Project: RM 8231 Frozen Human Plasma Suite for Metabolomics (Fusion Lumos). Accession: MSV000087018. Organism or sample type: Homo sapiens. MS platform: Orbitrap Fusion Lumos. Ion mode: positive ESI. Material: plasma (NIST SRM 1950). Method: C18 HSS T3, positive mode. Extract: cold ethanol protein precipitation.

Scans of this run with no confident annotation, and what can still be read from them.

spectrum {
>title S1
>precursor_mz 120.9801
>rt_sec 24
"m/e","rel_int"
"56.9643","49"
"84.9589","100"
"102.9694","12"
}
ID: Probably not a sample metabolite as such: calcium adduct ion, CaCH5O4+. Estimated probability 0.56.

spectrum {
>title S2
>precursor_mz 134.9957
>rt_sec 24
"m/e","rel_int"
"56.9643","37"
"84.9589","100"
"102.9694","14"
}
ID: Probably not a sample metabolite as such: calcium adduct ion, CaC2H7O4+. Estimated probability 0.78.

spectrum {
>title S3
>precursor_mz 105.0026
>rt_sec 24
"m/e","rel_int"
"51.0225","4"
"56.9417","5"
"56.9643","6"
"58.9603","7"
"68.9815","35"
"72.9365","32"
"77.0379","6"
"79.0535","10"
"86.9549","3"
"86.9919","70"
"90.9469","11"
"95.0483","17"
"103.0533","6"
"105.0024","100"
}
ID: Mass differences fit H2O to 86.9919, 2 H2O to 68.9815. Formula: undetermined. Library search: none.

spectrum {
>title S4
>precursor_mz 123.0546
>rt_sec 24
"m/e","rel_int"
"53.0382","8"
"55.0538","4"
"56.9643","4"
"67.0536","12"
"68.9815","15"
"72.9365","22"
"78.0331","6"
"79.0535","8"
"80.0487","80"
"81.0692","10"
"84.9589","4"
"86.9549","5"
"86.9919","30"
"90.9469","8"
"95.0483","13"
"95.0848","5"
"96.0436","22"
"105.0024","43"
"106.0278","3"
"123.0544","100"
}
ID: Likely Nicotinamide, NC(=O)c1cccnc1 or a close isomer (C6H6N2O, [M+H]+).

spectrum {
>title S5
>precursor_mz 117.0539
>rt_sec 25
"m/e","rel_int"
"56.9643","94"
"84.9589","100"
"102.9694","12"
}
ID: Ion formula probably C5H9O3+. This spectrum alone may not be enough to confirm it. Some main peaks are unassigned, so the spectrum may be mixed.

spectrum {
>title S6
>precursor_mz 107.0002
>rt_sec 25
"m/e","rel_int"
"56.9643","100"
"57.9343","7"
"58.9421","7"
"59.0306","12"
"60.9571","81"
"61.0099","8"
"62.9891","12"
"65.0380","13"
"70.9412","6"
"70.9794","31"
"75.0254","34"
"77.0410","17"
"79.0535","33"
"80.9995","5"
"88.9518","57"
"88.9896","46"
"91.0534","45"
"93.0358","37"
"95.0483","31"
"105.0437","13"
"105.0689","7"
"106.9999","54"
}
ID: Mass differences fit H2O to 88.9896, 2 H2O to 70.9794. Formula: undetermined. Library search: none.

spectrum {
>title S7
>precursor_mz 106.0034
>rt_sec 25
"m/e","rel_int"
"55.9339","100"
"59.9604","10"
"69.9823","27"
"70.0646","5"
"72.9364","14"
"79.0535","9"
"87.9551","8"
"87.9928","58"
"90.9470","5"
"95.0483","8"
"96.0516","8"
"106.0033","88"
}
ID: Mass differences fit H2O to 87.9928, 2 H2O to 69.9823. Formula: undetermined. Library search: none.

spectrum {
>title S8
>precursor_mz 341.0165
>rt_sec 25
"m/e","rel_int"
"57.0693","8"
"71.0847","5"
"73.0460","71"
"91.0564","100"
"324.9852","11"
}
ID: Likely metal adduct ion. Estimated probability 0.82.

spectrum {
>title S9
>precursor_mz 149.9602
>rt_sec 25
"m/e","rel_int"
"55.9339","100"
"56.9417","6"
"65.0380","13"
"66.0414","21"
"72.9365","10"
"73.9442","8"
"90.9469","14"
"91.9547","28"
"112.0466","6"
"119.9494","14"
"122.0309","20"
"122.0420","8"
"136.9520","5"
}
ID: Probably not a sample metabolite as such: iron adduct ion, FeC2H6O4+. Estimated probability 0.97.

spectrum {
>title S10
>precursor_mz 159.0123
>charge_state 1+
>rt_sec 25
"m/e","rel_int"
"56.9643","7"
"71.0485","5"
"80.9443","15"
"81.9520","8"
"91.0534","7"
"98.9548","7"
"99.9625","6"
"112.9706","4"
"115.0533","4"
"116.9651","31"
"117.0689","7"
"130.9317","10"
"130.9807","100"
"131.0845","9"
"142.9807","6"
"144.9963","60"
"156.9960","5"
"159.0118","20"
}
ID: Mass differences fit C2H4 to 130.9807, C3H6 to 116.9651. Low-mass fragments fit 71.0485 C4H7O+. Formula: undetermined. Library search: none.

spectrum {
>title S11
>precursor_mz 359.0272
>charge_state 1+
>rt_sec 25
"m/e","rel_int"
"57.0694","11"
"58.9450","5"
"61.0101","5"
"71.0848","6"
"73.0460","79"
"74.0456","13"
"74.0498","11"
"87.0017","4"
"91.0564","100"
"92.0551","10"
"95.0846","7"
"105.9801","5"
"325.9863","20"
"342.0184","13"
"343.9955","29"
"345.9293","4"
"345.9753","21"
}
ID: Low-mass fragments fit 95.0846 C7H11+, 71.0848 C5H11+, 57.0694 C4H9+. Formula: undetermined. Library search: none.

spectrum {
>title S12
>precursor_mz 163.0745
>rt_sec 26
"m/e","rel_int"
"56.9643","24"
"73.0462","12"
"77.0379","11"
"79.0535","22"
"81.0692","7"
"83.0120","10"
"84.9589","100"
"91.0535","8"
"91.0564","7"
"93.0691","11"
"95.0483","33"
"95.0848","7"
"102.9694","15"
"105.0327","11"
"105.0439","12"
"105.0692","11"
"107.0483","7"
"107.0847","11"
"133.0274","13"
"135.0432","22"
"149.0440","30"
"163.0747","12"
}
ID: Ion formula C10H11O2+; adduct and structure open.

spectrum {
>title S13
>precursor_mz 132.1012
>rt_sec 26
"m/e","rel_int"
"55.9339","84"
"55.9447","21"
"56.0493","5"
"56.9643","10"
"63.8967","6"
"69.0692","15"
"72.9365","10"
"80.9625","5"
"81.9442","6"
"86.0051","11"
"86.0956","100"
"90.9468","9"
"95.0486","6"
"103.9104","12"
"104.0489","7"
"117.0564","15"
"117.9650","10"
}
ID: Tentatively Isoleucine, CCC(C)C(N)C(=O)O or a related isomer (C6H13NO2, [M+H]+). Some main peaks are unassigned, so the spectrum may be mixed.

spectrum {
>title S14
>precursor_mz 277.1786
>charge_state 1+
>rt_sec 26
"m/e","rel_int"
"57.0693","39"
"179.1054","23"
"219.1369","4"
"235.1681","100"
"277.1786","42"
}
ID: Tentatively (2,6-ditert-butyl-4-formylphenyl) acetate, CC(=O)Oc1c(C(C)(C)C)cc(C=O)cc1C(C)(C)C or a related isomer (C17H24O3, [M+H]+). Estimated probability 0.51.
Peak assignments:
- m/z 57.0693 C4H9+
- m/z 179.1054 C11H15O2+
- m/z 219.1369 C14H19O2+
- m/z 235.1681 C15H23O2+
- m/z 277.1786 C17H25O3+ precursor
Ranked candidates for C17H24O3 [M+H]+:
- (2,6-ditert-butyl-4-formylphenyl) acetate, CC(=O)Oc1c(C(C)(C)C)cc(C=O)cc1C(C)(C)C 0.29
- (2,4-ditert-butyl-6-formylphenyl) acetate, CC(=O)Oc1c(C=O)cc(C(C)(C)C)cc1C(C)(C)C 0.05
- (3,6-ditert-butyl-2-formylphenyl) acetate, CC(=O)Oc1c(C(C)(C)C)ccc(C(C)(C)C)c1C=O 0.03
- CC(=O)OC=C1C=C(C(C)(C)C)C(=O)C(C(C)(C)C)=C1 0.03
- none of these 0.60

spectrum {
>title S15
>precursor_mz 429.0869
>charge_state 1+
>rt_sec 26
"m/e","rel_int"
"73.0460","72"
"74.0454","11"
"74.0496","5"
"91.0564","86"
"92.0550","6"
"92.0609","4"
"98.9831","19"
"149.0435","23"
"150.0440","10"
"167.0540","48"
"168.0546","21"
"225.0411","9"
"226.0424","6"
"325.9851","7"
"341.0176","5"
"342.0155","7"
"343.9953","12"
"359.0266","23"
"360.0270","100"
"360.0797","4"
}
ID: Likely siloxane background ion. A better scan would help confirm this. Estimated probability 0.93.
